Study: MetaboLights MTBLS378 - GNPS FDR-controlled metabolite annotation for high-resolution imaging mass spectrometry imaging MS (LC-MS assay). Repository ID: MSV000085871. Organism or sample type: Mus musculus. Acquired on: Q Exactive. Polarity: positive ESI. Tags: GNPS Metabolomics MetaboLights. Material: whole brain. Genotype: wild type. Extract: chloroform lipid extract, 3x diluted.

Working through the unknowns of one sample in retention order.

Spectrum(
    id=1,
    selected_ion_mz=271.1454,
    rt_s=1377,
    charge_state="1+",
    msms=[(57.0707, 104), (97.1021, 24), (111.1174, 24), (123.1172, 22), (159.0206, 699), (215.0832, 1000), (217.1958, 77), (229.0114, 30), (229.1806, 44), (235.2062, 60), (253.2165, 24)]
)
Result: C14H24O3P+; most likely C14H23O3P as [M+H]+. No structure assigned. Class: Benzene and substituted derivatives.
Peak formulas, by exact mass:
57.0707 C4H9+
159.0206 C6H8O3P+ (C8H16 lost)
215.0832 C10H16O3P+ (C4H8 lost)
Candidates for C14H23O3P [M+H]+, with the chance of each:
19% (2,4-ditert-butylphenyl) dihydrogen phosphite, CC(C)(C)c1ccc(OP(O)O)c(C(C)(C)C)c1
81% other

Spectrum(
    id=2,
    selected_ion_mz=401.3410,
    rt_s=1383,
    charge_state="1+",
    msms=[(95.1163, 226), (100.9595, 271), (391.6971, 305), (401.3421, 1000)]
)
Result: Tentative composition C27H45O2+.

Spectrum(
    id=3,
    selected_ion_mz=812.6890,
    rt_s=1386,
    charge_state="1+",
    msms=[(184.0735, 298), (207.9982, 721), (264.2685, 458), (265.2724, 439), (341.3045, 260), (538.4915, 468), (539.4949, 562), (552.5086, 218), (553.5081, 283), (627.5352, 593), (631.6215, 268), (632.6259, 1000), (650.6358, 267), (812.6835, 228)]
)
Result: Ion formula C48H92NO8+; adduct and structure open. What was isolated is the M+2 isotope of that ion.

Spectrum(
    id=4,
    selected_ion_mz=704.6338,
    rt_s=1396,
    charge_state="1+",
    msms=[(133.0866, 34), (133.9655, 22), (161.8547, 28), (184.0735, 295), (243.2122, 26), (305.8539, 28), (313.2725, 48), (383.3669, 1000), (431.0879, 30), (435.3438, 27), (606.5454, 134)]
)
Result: C48H82NO2+; most likely C48H78O2 as [M+NH4]+. No structure assigned.
Peak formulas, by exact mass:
383.3669 C28H47+
Candidates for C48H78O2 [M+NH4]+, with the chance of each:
18% CCCCCC=CCC=CCC=CCCCCCCC(=O)OC1CCC2(C)C(=CCC3C2CCC2(C)C(C(C)C=CC(C)C(C)C)CCC32)C1
82% other

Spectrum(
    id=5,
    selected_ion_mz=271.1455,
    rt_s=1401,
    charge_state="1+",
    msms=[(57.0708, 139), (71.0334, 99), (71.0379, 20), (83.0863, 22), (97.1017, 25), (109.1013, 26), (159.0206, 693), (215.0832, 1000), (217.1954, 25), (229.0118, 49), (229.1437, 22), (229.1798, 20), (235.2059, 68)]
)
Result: C14H24O3P+; most likely C14H23O3P as [M+H]+. No structure assigned. Class: Benzene and substituted derivatives.
Peak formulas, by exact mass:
57.0708 C4H9+
159.0206 C6H8O3P+ (C8H16 lost)
215.0832 C10H16O3P+ (C4H8 lost)
Candidates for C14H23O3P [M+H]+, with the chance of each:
19% (2,4-ditert-butylphenyl) dihydrogen phosphite, CC(C)(C)c1ccc(OP(O)O)c(C(C)(C)C)c1
81% other

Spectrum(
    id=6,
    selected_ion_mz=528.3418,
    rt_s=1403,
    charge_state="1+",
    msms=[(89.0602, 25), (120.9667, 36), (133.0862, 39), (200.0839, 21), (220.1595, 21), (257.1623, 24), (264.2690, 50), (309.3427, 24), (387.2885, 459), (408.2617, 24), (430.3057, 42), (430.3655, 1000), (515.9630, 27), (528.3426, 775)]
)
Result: Probably CerP 26:1;O2, C26H52NO6P, as [M+Na]+. A better scan would help confirm this.
Peak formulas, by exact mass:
264.2690 C18H34N+
430.3057 C21H46NNaO4P+ (C5H6O2 lost)
430.3655 C26H49NNaO2+ (H3PO4 lost)
528.3426 C26H52NNaO6P+ (precursor)

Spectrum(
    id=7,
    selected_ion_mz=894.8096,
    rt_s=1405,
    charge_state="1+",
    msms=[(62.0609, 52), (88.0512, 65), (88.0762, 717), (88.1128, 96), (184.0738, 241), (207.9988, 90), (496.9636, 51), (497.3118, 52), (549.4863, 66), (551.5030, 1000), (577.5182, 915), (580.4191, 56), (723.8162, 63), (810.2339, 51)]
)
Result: Small ions: 88.1128 C5H14N+, 88.0762 C4H10NO+.

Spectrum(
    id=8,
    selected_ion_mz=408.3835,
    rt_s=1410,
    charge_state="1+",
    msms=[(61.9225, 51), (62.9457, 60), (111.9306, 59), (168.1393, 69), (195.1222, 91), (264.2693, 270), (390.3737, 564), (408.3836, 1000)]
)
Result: Candidate ion formulas, none certain: C26H50NO2+ 0.95. If right, neutral C26H49NO2, [M+H]+. Under C26H50NO2+: peaks explained: 390.3737 C26H48NO+, 264.2693 C18H34N+. Mass differences fit H2O to 390.3737.

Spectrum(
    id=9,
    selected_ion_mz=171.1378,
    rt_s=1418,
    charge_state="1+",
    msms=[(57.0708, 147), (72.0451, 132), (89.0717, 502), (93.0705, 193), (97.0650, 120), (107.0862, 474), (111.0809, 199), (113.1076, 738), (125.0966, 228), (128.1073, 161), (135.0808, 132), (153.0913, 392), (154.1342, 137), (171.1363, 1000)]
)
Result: Mass differences fit C2H6O to 125.0966. Small ions: 128.1073 C7H14NO+, 125.0966 C8H13O+, 113.1076 C6H13N2+, 111.0809 C7H11O+, 97.0650 C6H9O+.

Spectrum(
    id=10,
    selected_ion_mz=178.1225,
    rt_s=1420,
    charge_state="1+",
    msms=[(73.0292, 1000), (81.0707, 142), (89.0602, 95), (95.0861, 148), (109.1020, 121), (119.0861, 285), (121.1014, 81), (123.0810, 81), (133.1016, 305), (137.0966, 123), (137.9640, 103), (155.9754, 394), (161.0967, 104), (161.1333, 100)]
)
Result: Tentative composition C11H16NO+. This spectrum alone may not be enough to confirm it. Some main peaks are unassigned, so the spectrum may be mixed.

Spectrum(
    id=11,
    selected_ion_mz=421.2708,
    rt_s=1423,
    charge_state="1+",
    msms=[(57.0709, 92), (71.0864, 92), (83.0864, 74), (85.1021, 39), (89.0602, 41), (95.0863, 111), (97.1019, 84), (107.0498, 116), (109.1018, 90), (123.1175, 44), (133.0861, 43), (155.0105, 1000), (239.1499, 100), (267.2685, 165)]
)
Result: Tentative composition C21H42O6P+.
Peak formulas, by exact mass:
71.0864 C5H11+
83.0864 C6H11+
95.0863 C7H11+
97.1019 C7H13+
107.0498 C7H7O+
109.1018 C8H13+
123.1175 C9H15+
155.0105 C3H8O5P+
267.2685 C18H35O+ (C3H7O5P lost)
Candidates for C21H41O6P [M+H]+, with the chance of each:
23% CPA(18:0/0:0), CCCCCCCCCCCCCCCCCC(=O)OCC1COP(=O)(O)O1
77% other

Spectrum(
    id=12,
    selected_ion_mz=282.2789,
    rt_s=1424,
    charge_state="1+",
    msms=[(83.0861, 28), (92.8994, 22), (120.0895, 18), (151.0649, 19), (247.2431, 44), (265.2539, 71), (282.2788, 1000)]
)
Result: Ion formula C18H36NO+; adduct and structure open. Possibly formed in the source.

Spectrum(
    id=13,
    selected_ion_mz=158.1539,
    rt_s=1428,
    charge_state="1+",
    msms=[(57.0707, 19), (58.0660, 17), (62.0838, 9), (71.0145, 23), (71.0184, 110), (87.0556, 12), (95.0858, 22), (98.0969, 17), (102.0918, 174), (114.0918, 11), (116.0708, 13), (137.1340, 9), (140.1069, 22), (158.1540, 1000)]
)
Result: C9H20NO+; most likely C9H19NO as [M+H]+. No structure assigned.
Peak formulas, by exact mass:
57.0707 C4H9+ (C5H11NO lost)
58.0660 C3H8N+ (C6H12O lost)
95.0858 C7H11+ (C2H9NO lost)
98.0969 C6H12N+ (C3H8O lost)
102.0918 C5H12NO+ (C4H8 lost)
114.0918 C6H12NO+ (C3H8 lost)
158.1540 C9H20NO+ (precursor)

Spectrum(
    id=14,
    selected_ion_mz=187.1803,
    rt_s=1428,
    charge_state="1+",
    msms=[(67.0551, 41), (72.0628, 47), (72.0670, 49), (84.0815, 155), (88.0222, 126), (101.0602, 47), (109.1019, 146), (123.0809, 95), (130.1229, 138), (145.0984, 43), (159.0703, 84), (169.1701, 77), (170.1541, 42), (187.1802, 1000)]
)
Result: C10H23N2O+; most likely C10H22N2O as [M+H]+. No structure assigned.
Peak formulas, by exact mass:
67.0551 C5H7+ (C5H16N2O lost)
84.0815 C5H10N+ (C5H13NO lost)
109.1019 C8H13+ (C2H10N2O lost)
130.1229 C7H16NO+ (C3H7N lost)
169.1701 C10H21N2+ (H2O lost)
170.1541 C10H20NO+ (NH3 lost)
187.1802 C10H23N2O+ (precursor)

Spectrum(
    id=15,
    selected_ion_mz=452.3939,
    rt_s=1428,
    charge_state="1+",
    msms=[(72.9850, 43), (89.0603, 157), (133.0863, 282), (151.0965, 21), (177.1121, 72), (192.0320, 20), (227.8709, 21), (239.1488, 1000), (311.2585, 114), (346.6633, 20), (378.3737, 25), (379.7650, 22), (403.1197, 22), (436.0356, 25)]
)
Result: [M+NH4]+ of C24H50O6; a weak lead is CCCCCCCCCCCCCCOCCOCCOCCOCCOCCO or something close to it. Class: Organooxygen compounds.
Peak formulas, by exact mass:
239.1488 C10H23O6+
Candidates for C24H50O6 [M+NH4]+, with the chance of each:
42% CCCCCCCCCCCCCCOCCOCCOCCOCCOCCO
58% other

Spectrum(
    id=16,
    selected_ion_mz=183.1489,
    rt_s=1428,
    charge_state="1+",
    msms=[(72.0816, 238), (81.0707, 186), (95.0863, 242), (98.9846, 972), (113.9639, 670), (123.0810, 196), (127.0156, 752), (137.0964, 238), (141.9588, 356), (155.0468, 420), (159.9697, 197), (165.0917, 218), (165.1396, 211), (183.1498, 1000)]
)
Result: Tentative composition C10H19N2O+. This spectrum alone may not be enough to confirm it. Some main peaks are unassigned, so the spectrum may be mixed.

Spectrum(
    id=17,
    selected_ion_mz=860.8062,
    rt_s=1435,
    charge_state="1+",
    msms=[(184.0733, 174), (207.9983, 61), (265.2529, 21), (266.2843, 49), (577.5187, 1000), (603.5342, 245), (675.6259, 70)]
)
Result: Tentative composition C55H106NO5+.
Peak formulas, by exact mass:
266.2843 C18H36N+
577.5187 C37H69O4+
603.5342 C39H71O4+
675.6259 C44H83O4+ (C11H23NO lost)

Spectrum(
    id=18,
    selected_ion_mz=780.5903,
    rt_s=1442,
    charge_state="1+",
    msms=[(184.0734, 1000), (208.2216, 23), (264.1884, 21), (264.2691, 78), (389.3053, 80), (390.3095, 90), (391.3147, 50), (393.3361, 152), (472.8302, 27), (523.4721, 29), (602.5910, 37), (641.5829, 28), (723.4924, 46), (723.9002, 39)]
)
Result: Tentative composition C45H83NO7P+. Class: Glycerophospholipids.
Peak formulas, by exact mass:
264.2691 C18H34N+
389.3053 C25H41O3+
393.3361 C25H45O3+

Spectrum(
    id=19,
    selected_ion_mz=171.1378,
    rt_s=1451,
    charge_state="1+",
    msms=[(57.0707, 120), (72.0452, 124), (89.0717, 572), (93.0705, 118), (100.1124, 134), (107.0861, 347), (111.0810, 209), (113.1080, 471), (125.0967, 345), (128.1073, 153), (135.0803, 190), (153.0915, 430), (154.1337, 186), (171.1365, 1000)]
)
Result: Mass differences fit C2H6O to 125.0967. Small ions: 154.1337 C8H16N3+, 128.1073 C7H14NO+, 125.0967 C8H13O+, 113.1080 C6H13N2+, 111.0810 C7H11O+, 100.1124 C6H14N+.

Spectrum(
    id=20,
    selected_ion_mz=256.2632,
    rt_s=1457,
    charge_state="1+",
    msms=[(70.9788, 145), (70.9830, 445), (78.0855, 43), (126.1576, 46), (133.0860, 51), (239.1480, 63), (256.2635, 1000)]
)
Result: Tentative composition C16H34NO+.

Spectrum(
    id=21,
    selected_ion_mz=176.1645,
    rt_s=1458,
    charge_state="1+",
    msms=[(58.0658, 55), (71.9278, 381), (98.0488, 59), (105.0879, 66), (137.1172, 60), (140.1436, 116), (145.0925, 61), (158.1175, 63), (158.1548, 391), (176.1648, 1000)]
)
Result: C9H22NO2+; most likely C9H21NO2 as [M+H]+. No structure assigned.

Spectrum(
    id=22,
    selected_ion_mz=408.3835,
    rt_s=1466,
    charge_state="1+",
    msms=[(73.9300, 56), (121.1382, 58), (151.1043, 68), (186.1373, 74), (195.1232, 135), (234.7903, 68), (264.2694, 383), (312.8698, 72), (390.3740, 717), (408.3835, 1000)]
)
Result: Ion formula C26H50NO2+; adduct and structure open. A better scan would help confirm this.
Peak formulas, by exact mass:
264.2694 C18H34N+ (C8H16O2 lost)
390.3740 C26H48NO+ (H2O lost)
408.3835 C26H50NO2+ (precursor)

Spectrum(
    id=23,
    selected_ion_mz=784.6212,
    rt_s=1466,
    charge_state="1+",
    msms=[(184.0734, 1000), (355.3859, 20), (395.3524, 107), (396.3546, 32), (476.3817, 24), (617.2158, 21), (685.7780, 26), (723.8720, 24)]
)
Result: Tentative composition C45H87NO7P+. Class: Glycerophospholipids.
Peak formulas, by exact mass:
395.3524 C25H47O3+

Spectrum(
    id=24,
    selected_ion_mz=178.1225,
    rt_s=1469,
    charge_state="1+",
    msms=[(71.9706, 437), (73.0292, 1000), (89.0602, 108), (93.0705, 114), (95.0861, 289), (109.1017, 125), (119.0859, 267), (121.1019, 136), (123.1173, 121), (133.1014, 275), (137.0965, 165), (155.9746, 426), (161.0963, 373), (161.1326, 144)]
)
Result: Tentative composition C11H16NO+. Possibly formed in the source. Some main peaks are unassigned, so the spectrum may be mixed.

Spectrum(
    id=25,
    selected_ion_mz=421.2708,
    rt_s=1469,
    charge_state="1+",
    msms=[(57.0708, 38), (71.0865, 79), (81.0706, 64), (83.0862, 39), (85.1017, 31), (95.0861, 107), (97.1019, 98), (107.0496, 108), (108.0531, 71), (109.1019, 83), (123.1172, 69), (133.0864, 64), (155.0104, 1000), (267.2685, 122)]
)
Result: Tentative composition C21H42O6P+.
Peak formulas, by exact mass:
71.0865 C5H11+
81.0706 C6H9+
95.0861 C7H11+
97.1019 C7H13+
107.0496 C7H7O+
109.1019 C8H13+
123.1172 C9H15+
155.0104 C3H8O5P+
267.2685 C18H35O+ (C3H7O5P lost)
Candidates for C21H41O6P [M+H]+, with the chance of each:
23% CPA(18:0/0:0), CCCCCCCCCCCCCCCCCC(=O)OCC1COP(=O)(O)O1
77% other

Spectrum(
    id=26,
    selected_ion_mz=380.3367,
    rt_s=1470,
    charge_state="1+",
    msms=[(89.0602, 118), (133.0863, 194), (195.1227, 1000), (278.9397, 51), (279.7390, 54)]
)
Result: [M+NH4]+ of C20H42O5; a weak lead is 3,6,9,12-Tetraoxatetracosan-1-ol, CCCCCCCCCCCCOCCOCCOCCOCCO or something close to it. Class: Organooxygen compounds.
Peak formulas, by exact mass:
195.1227 C8H19O5+ (C12H27N lost)
Candidates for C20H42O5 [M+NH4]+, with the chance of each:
51% 3,6,9,12-Tetraoxatetracosan-1-ol, CCCCCCCCCCCCOCCOCCOCCOCCO
5% CC(C)CC(C)CC(CC(C)C)OCCOCCOCCOCCO
4% 2-[2-[2-[2-(2-methylundecoxy)ethoxy]ethoxy]ethoxy]ethanol, CCCCCCCCCC(C)COCCOCCOCCOCCO
3% 2-[2-[2-[2-(3-methylundecoxy)ethoxy]ethoxy]ethoxy]ethanol, CCCCCCCCC(C)CCOCCOCCOCCOCCO
3% 2-[2-[2-[2-(4-methylundecoxy)ethoxy]ethoxy]ethoxy]ethanol, CCCCCCCC(C)CCCOCCOCCOCCOCCO
34% other

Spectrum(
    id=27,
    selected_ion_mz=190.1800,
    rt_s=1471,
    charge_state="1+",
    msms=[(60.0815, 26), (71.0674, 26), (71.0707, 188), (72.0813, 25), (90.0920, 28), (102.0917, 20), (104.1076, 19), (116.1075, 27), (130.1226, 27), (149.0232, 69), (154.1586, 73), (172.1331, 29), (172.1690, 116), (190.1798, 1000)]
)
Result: Tentative composition C10H24NO2+.
Peak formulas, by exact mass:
60.0815 C3H10N+ (C7H14O2 lost)
72.0813 C4H10N+ (C6H14O2 lost)
90.0920 C4H12NO+ (C6H12O lost)
102.0917 C5H12NO+ (C5H12O lost)
104.1076 C5H14NO+ (C5H10O lost)
116.1075 C6H14NO+ (C4H10O lost)
130.1226 C7H16NO+ (C3H8O lost)
154.1586 C10H20N+ (2 H2O lost)
172.1690 C10H22NO+ (H2O lost)
190.1798 C10H24NO2+ (precursor)

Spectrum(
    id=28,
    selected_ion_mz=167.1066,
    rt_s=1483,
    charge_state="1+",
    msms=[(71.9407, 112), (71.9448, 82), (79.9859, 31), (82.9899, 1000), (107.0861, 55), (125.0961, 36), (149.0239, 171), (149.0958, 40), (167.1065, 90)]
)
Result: Tentative composition C10H15O2+. This spectrum alone may not be enough to confirm it. Some main peaks are unassigned, so the spectrum may be mixed.

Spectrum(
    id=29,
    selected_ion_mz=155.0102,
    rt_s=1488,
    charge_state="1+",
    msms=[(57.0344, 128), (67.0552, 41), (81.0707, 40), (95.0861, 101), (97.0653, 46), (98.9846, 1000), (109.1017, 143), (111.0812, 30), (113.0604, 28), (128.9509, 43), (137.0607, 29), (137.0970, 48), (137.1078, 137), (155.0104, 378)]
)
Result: Tentative composition C3H8O5P+. This spectrum alone may not be enough to confirm it.
Peak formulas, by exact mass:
57.0344 C3H5O+ (H3PO4 lost)
98.9846 H4O4P+ (C3H4O lost)
155.0104 C3H8O5P+ (precursor)
Candidates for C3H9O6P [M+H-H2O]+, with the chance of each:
28% Glycerol 3-phosphate, O=P(O)(O)OCC(O)CO
72% other
